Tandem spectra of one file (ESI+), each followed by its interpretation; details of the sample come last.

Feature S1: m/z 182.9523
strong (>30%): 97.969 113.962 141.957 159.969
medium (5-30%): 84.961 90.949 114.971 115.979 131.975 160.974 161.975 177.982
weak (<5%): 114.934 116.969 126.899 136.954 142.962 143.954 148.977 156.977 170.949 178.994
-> Reads as inorganic or metal-containing ion. RT = 0.7 min

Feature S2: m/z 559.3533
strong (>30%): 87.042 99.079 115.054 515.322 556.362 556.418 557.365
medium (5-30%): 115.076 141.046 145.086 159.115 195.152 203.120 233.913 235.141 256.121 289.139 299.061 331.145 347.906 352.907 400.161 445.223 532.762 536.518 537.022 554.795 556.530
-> Unassigned. RT = 9.4 min

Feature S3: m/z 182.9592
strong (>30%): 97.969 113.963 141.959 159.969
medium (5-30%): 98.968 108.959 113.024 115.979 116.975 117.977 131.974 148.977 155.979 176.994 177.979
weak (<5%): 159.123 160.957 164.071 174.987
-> Reads as inorganic or metal-containing ion. RT = 1.6 min

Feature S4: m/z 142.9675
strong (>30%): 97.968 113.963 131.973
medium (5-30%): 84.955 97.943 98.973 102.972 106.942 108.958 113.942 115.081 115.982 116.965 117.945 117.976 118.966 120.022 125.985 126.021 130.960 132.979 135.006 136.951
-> Reads as inorganic or metal-containing ion. RT = 0.7 min

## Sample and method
Instrument: maXis
Study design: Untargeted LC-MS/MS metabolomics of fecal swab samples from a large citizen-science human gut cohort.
Run type: blank
Title: AmericanGut3K dataset
